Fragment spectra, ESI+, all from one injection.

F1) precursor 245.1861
96.080 6 C6H10N+ (C6H15NO3 lost)
114.091 100 C6H12NO+ from *C(=O)CCCCCN
132.101 11 C6H14NO2+ from *NCCCCCC(=O)O
227.176 8 C12H23N2O2+ (H2O lost)
228.159 14 C12H22NO3+ (NH3 lost)
-> Likely N-(6-aminohexanoyl)-6-aminohexanoic acid, NCCCCCC(=O)NCCCCCC(=O)O (C12H24N2O3, [M+H]+). Likely class: Fatty Acyls. Eluted at 4.3 min.
Structure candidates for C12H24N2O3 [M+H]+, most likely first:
  N-(6-aminohexanoyl)-6-aminohexanoic acid, NCCCCCC(=O)NCCCCCC(=O)O, p=73%
  none of these, p=27%

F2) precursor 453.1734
171.117 6 C13H15+
189.127 12 C13H17O+
203.052 100 C6H12NaO6+
207.138 7 C13H19O2+
409.185 11
423.165 10
453.173 5 precursor
-> Ion C20H30NaO10+, likely [M+Na]+ of C20H30O10; structure open. Eluted at 4.3 min.

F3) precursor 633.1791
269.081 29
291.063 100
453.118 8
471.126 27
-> Ion C28H34NaO15+, likely [M+Na]+ of C28H34O15; structure open. Eluted at 4.4 min.

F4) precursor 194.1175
107.048 21 C7H7O+ (C4H9NO lost)
109.798 6
135.044 100 C8H7O2+ (C3H9N lost)
173.504 15
186.531 6
194.117 8 precursor
-> Composition C11H16NO2+; not identified further. Eluted at 4.4 min.

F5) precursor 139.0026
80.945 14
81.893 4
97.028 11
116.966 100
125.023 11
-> Reads as inorganic or metal-containing ion. Eluted at 4.6 min.

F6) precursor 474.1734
259.118 7 C13H15N4O2+
272.267 4
302.123 5
345.130 100
-> Tentatively Folinic acid, Nc1nc(=O)c2c([nH]1)NCC(CNc1ccc(C(=O)NC(CCC(=O)O)C(=O)O)cc1)N2C=O or a related isomer (C20H23N7O7, [M+H]+). Likely class: Carboxylic acids and derivatives. Eluted at 4.8 min.
Structure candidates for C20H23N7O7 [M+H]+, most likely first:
  Folinic acid, Nc1nc(=O)c2c([nH]1)NCC(CNc1ccc(C(=O)NC(CCC(=O)O)C(=O)O)cc1)N2C=O, p=29%
  CN1C(=O)c2nc(N)nc(=O)n2CC1CNc1ccc(C(=O)NC(CCC(=O)O)C(=O)O)cc1, p=15%
  10-Formyltetrahydrofolate, Nc1nc2c(c(=O)[nH]1)NC(CN(C=O)c1ccc(C(=O)NC(CCC(=O)O)C(=O)O)cc1)CN2, p=5%
  Nc1nc(O)c2c(n1)NC(CNc1ccc(C(=O)NC(CCC(=O)O)C(=O)O)cc1)CN2C=O, p=5%
  none of these, p=46%

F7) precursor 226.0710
108.080 13 C7H10N+ (C3H2O5 lost)
110.060 16 C6H8NO+ (C4H4O4 lost)
111.008 8 C5H3O3+ (C5H9NO2 lost)
122.060 9 C7H8NO+ (C3H4O4 lost)
134.060 13 C8H8NO+ (C2H4O4 lost)
136.076 81 C8H10NO+ (C2H2O4 lost)
139.002 16
140.070 14 C7H10NO2+ (C3H2O3 lost)
152.070 100 C8H10NO2+ (C2H2O3 lost)
154.086 17 C8H12NO2+ (C2O3 lost)
162.055 9 C9H8NO2+ (CH2O2 + H2O lost)
164.070 4 C9H10NO2+ (CH2O3 lost)
180.066 60 C9H10NO3+ (CH2O2 lost)
182.081 25 C9H12NO3+ (CO2 lost)
208.061 7
-> Ion C10H12NO5+, likely [M+H]+ of C10H11NO5; structure open. Eluted at 4.9 min.

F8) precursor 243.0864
91.054 6 C7H7+ (C4H8O6 lost)
95.049 8 C6H7O+ (C5H8O5 lost)
101.973 5
109.064 8 C7H9O+ (C4H6O5 lost)
119.048 5 C8H7O+ (C3H8O5 lost)
123.043 6 C7H7O2+ (C4H8O4 lost)
125.023 6 C6H5O3+ (C5H10O3 lost)
133.028 8 C8H5O2+ (C3H10O4 lost)
137.059 21 C8H9O2+ (C3H6O4 lost)
140.046 100 C7H8O3+•
147.043 8 C9H7O2+ (C2H8O4 lost)
155.069 9 C8H11O3+ (C3H4O3 lost)
163.039 9 C9H7O3+ (C2H8O3 lost)
165.054 8 C9H9O3+ (C2H6O3 lost)
171.066 12
179.070 8 C10H11O3+ (CH2O2 + H2O lost)
180.041 20 C9H8O4+•
181.049 59 C9H9O4+ (C2H6O2 lost)
193.051 6
207.065 16 C11H11O4+ (2 H2O lost)
-> [M+H]+ of C11H14O6; best candidate, uncertain: 2,3-dihydroxy-1-(4-hydroxy-3,5-dimethoxyphenyl)propan-1-one, COc1cc(C(=O)C(O)CO)cc(OC)c1O. Likely class: Organooxygen compounds. Eluted at 5.2 min.
Structure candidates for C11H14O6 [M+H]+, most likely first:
  2,3-dihydroxy-1-(4-hydroxy-3,5-dimethoxyphenyl)propan-1-one, COc1cc(C(=O)C(O)CO)cc(OC)c1O, p=51%
  3,3-dihydroxy-1-(4-hydroxy-3,5-dimethoxyphenyl)propan-1-one, COc1cc(C(=O)CC(O)O)cc(OC)c1O, p=6%
  syringylglycerol, COc1cc(C(=O)OCCO)cc(OC)c1O, p=3%
  none of these, p=40%

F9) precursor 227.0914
113.543 4
140.046 43 C7H8O3+•
171.065 25 C8H11O4+ (C3H4O lost)
173.497 16
173.516 38
181.049 100 C9H9O4+ (C2H6O lost)
189.566 5
-> Tentatively COc1cc(C(=O)CCO)cc(OC)c1O or a related isomer (C11H14O5, [M+H]+). Likely class: Organooxygen compounds. Eluted at 5.3 min.
Structure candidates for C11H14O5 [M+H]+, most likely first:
  COc1cc(C(=O)CCO)cc(OC)c1O, p=30%
  3-hydroxy-1-(3-hydroxy-4,5-dimethoxyphenyl)propan-1-one, COc1cc(C(=O)CCO)cc(O)c1OC, p=4%
  none of these, p=66%

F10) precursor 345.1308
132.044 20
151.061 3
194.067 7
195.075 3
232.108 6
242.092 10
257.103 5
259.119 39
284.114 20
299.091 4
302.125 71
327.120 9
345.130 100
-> Probably not a sample metabolite as such: calcium adduct ion, CaC11H26N2O6Na+. Eluted at 5.4 min.

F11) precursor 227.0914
95.050 6 C6H7O+ (C5H8O4 lost)
140.046 44 C7H8O3+•
145.111 5
171.065 16 C8H11O4+ (C3H4O lost)
179.069 7 C10H11O3+ (CH4O2 lost)
181.049 100 C9H9O4+ (C2H6O lost)
192.954 6
220.088 5
-> Tentatively COc1cc(C(=O)CCO)cc(OC)c1O or a related isomer (C11H14O5, [M+H]+). Likely class: Organooxygen compounds. Eluted at 5.4 min.
Structure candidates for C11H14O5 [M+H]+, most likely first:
  COc1cc(C(=O)CCO)cc(OC)c1O, p=30%
  3-hydroxy-1-(3-hydroxy-4,5-dimethoxyphenyl)propan-1-one, COc1cc(C(=O)CCO)cc(O)c1OC, p=4%
  none of these, p=66%

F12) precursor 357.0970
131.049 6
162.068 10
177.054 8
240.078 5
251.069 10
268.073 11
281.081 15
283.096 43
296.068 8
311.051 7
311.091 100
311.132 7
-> Composition C19H17O7+; not identified further. Eluted at 5.5 min.

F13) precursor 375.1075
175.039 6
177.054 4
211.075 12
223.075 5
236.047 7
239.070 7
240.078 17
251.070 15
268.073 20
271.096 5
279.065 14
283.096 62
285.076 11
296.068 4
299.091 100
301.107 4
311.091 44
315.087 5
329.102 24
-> Ion C19H19O8+, likely [M+H]+ of C19H18O8; structure open. Eluted at 5.5 min.

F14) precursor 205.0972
118.065 62 C8H8N+ from *c1c[nH]c2ccccc12
132.081 13 C9H10N+ from *Cc1c[nH]c2ccccc12
142.065 7 C10H8N+ (CH5NO2 lost)
143.073 10
144.081 26 C10H10N+ (CH3NO2 lost)
146.060 100 C9H8NO+ (C2H5NO lost)
159.092 9 C10H11N2+ tryptophan immonium
170.060 13 C11H8NO+ (H2O + NH3 lost)
188.071 7 C11H10NO2+ (NH3 lost)
-> Likely Tryptophan, NC(Cc1c[nH]c2ccccc12)C(=O)O (C11H12N2O2, [M+H]+). Likely class: Indoles and derivatives. Eluted at 5.6 min.
Structure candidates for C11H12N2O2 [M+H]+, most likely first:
  Tryptophan, NC(Cc1c[nH]c2ccccc12)C(=O)O, p=71%
  none of these, p=29%

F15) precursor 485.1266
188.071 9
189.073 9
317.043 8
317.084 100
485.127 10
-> Tentative composition C19H26NaO13+. Eluted at 5.7 min.

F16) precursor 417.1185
237.109 13
255.065 100 C15H11O4+ (C6H10O5 lost)
-> Tentatively Daidzin, O=c1c(-c2ccc(O)cc2)coc2cc(OC3OC(CO)C(O)C(O)C3O)ccc12 or a related isomer (C21H20O9, [M+H]+). Eluted at 5.7 min.
Structure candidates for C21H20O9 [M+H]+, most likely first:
  Daidzin, O=c1c(-c2ccc(O)cc2)coc2cc(OC3OC(CO)C(O)C(O)C3O)ccc12, p=16%
  O=c1cc(-c2ccccc2)oc2cc(OC3OC(CO)C(O)C(O)C3O)cc(O)c12, p=4%
  none of these, p=80%

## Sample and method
Organism: Sorghum bicolor
Mass spectrometer: Orbitrap Fusion
Sample: material: root; method: HSS T3 reversed-phase LC, positive ESI, Orbitrap Fusion; strain: accession PI56
Study: Sorghum Root Metabolomics
Repository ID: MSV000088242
